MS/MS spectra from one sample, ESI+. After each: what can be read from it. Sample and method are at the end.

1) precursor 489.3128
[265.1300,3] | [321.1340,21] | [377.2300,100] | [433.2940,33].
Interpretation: Ion formula C29H46O4P+; adduct and structure open. A better scan would help confirm this. Some main peaks are unassigned, so the spectrum may be mixed. Observed at 1178 s.

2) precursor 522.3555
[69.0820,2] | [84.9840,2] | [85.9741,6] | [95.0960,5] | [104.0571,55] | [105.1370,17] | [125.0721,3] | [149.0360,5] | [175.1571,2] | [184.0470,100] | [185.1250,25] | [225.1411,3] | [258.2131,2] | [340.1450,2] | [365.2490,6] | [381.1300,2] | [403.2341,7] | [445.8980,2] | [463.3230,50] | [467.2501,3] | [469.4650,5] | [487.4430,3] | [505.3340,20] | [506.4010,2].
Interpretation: Ion formula probably C26H53NO7P+. A better scan would help confirm this. Some main peaks are unassigned, so the spectrum may be mixed. Observed at 1178 s.

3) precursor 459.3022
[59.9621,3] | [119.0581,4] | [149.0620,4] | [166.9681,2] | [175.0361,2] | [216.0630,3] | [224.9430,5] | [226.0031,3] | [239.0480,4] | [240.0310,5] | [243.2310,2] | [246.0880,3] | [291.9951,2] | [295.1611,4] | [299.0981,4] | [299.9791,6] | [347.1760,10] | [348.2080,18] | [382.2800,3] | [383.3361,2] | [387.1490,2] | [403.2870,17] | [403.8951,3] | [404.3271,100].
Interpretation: Ion formula probably C28H44O3P+. A better scan would help confirm this. Observed at 1178 s.

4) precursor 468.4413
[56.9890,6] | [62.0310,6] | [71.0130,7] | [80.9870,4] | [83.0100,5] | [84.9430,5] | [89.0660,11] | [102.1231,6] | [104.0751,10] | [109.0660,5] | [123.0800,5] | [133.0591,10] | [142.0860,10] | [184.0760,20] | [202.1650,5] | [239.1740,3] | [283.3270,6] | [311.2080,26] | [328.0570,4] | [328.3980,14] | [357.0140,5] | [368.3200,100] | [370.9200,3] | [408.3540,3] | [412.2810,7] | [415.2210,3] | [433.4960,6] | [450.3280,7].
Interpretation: Unknown. Observed at 1178 s.

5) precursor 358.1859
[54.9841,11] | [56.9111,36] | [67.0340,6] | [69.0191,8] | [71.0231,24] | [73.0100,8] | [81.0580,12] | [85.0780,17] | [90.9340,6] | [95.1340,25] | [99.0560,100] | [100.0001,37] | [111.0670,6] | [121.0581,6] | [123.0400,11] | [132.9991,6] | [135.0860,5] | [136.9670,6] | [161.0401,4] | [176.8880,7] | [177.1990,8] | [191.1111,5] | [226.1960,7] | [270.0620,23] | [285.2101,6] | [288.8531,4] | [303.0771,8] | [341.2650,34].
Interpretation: Ion formula probably C17H28NO7+. A better scan would help confirm this. Some main peaks are unassigned, so the spectrum may be mixed. Observed at 1178 s.

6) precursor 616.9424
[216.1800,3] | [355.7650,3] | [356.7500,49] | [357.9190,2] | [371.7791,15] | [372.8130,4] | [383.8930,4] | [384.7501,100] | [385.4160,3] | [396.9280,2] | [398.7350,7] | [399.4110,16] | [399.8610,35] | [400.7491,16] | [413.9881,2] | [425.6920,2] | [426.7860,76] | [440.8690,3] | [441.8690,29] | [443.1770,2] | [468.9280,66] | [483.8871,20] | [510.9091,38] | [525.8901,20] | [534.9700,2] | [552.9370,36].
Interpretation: Reads as inorganic or metal-containing ion. Observed at 1178 s.

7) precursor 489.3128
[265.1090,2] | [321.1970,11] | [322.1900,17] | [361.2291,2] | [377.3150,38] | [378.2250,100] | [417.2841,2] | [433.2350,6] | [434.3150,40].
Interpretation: Ion formula C29H46O4P+; adduct and structure open. A better scan would help confirm this. Some main peaks are unassigned, so the spectrum may be mixed. Observed at 1178 s.

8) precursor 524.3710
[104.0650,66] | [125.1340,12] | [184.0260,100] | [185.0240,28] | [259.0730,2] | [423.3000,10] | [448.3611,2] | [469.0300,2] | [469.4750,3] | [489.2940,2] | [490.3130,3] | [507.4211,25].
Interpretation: Ion formula C26H55NO7P+; adduct and structure open. A better scan would help confirm this. Some main peaks are unassigned, so the spectrum may be mixed. Observed at 1178 s.

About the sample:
Species: Homo sapiens
Mass spectrometer: Orbitrap Eclipse
Study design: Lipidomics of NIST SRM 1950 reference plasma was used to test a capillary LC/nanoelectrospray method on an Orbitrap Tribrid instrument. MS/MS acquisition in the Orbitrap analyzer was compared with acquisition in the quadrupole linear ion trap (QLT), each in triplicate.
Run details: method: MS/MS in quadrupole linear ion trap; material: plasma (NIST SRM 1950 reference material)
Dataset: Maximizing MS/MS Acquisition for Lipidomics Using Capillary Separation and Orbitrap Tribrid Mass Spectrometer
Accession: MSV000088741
